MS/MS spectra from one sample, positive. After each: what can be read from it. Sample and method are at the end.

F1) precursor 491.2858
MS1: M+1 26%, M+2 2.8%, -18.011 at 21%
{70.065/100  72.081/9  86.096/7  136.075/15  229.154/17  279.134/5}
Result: Likely formula C25H38N4O6 ([M+H]+, ion C25H39N4O6+). Retention time: 0.9 min. Energy setting: 50.
Possible structures for C25H38N4O6 [M+H]+ (probability): tyrosyl-l-valyl-l-prolyl-l-leucine, CC(C)CC(NC(=O)C1CCCN1C(=O)C(NC(=O)C(N)Cc1ccc(O)cc1)C(C)C)C(=O)O 0.18; CCC(C)C(NC(=O)C1CCCN1C(=O)C(NC(=O)C(N)Cc1ccc(O)cc1)C(C)C)C(=O)O (in silico) 0.03; other 0.79
Fragment ions: 279.134 C14H19N2O4+; 229.154 C11H21N2O3+; 136.075 C8H10NO+; 86.096 C5H12N+; 72.081 C4H10N+; 70.065 C4H8N+

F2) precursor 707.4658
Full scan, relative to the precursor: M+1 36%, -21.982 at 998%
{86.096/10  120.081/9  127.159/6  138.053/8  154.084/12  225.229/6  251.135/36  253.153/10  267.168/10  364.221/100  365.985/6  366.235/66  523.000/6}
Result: By mass alone: 120.081 C8H10N+, 86.096 C5H12N+. Retention time: 1.0 min. Energy setting: 50.

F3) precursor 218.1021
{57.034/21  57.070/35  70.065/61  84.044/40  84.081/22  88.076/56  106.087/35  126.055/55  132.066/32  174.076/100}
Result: Best ion formula, uncertain: C9H16NO5+. Retention time: 1.4 min. Energy setting: 50.
Fragment ions: 174.076 C7H12NO4+; 132.066 C5H10NO3+; 126.055 C6H8NO2+; 106.087 C4H12NO2+; 88.076 C4H10NO+; 84.081 C5H10N+; 84.044 C4H6NO+; 70.065 C4H8N+; 57.070 C4H9+; 57.034 C3H5O+

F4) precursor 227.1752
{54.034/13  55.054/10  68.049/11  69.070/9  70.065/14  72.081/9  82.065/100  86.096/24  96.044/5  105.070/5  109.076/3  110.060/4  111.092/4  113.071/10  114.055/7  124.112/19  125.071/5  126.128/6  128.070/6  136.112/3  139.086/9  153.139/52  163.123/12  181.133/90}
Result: Likely formula C12H22N2O2 ([M+H]+, ion C12H23N2O2+). The spectrum may be mixed. Retention time: 1.5 min. Energy setting: 50.
Fragment ions: 181.133 C10H17N2O+; 163.123 C10H15N2+; 153.139 C9H17N2+; 139.086 C7H11N2O+; 128.070 C6H10NO2+; 126.128 C8H16N+; 125.071 C6H9N2O+; 124.112 C8H14N+; 114.055 C5H8NO2+; 113.071 C5H9N2O+; 110.060 C6H8NO+; 105.070 C8H9+; 96.044 C5H6NO+; 86.096 C5H12N+; 82.065 C5H8N+; 72.081 C4H10N+; 70.065 C4H8N+; 69.070 C5H9+; 68.049 C4H6N+; 55.054 C4H7+; 54.034 C3H4N+

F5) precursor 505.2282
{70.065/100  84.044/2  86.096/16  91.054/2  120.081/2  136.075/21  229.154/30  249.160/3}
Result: By mass alone: 136.075 C8H10NO+, 86.096 C5H12N+, 70.065 C4H8N+. Possible markers: 136.075 (tyrosine immonium), 86.096 (leucine or isoleucine immonium), 70.065 (proline immonium). Tentative formulas, best first: C24H33N4O8+ (score 0.37, explains 97%). The spectrum may be mixed. Retention time: 2.4 min. Energy setting: 50.

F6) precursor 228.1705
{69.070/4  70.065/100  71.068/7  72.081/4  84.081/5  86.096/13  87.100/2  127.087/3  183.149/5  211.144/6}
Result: By mass alone: 86.096 C5H12N+, 84.081 C5H10N+, 70.065 C4H8N+. Possible markers: 70.065 (proline immonium). The spectrum may be mixed. Retention time: 2.6 min. Energy setting: 50.

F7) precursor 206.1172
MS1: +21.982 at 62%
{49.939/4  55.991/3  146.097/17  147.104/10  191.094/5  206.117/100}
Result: Likely formula C12H15NO2 ([M+H]+, ion C12H16NO2+). Retention time: 3.0 min. Energy setting: 50.
Possible structures for C12H15NO2 [M+H]+ (probability): 3-(3,4-dihydro-2H-quinolin-1-yl)propanoic acid, O=C(O)CCN1CCCc2ccccc21 0.10; other 0.90
Fragment ions: 206.117 precursor; 191.094 C11H13NO2+•; 147.104 C10H13N+•; 146.097 C10H12N+

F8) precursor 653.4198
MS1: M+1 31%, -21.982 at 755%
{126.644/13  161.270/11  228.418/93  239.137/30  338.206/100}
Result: The ion is C30H58N6NaO8+. Retention time: 3.5 min. Energy setting: 50.

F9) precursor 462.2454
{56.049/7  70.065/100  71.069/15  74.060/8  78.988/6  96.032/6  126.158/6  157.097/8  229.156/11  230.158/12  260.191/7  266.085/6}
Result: Likely formula C20H36N4O6S ([M+H]+, ion C20H37N4O6S+). Class: Carboxylic acids and derivatives. What was isolated is the M+1 isotope of that ion. Retention time: 3.7 min. Energy setting: 50.

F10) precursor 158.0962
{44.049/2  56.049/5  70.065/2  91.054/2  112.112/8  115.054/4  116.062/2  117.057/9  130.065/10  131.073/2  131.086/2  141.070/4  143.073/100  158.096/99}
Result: Likely formula C11H11N ([M+H]+, ion C11H12N+). Retention time: 4.5 min. Energy setting: 50.
Fragment ions: 158.096 precursor; 143.073 C10H9N+•; 130.065 C9H8N+; 115.054 C9H7+; 56.049 C3H6N+

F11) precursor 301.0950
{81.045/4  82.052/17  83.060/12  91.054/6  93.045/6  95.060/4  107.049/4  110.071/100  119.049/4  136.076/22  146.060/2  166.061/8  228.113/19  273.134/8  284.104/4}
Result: By mass alone: 136.076 C8H10NO+, 110.071 C5H8N3+, 93.045 C5H5N2+, 91.054 C7H7+, 83.060 C4H7N2+. Possible markers: 136.076 (tyrosine immonium), 110.071 (histidine immonium). The spectrum may be mixed. Retention time: 5.0 min. Energy setting: 50.

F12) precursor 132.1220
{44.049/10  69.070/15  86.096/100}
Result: Not annotated. The spectrum may be mixed. Retention time: 5.4 min. Energy setting: 50.

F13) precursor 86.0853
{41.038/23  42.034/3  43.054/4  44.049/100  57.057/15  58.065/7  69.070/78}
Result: By mass alone: 58.065 C3H8N+, 44.049 C2H6N+, 41.038 C3H5+. The spectrum may be mixed. Retention time: 5.5 min. Energy setting: 50.

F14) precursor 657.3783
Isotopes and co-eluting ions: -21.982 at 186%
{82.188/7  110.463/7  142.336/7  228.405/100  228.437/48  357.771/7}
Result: The ion is C28H54N6NaO10+. A better scan would help confirm this. Some main peaks are unassigned, so the spectrum may be mixed. Retention time: 5.6 min. Energy setting: 50.

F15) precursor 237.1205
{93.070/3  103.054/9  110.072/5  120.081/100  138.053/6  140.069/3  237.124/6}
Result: Best ion formula, uncertain: C10H18N2NaO3+. Class: Carboxylic acids and derivatives. The spectrum may be mixed. Retention time: 5.9 min. Energy setting: 50.
Fragment ions: 138.053 C5H9NNaO2+; 120.081 C8H10N+; 103.054 C8H7+

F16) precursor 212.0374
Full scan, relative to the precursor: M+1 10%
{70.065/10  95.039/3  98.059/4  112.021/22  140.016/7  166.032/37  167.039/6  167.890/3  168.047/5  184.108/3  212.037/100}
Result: Likely formula C9H9NO3S ([M+H]+, ion C9H10NO3S+). Retention time: 6.4 min. Energy setting: 50.
Fragment ions: 212.037 precursor; 168.047 C8H10NOS+; 167.039 C8H9NOS+•; 166.032 C8H8NOS+; 140.016 C6H6NOS+; 112.021 C5H6NS+; 98.059 C5H8NO+

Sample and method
Sample origin: Escherichia coli
Mass spectrometer: Thermo Orbitrap Exploris 240
Material: culture supernatant
Strain: clinical isolate
Time: 4 h
Treatment: untreated growth control
Data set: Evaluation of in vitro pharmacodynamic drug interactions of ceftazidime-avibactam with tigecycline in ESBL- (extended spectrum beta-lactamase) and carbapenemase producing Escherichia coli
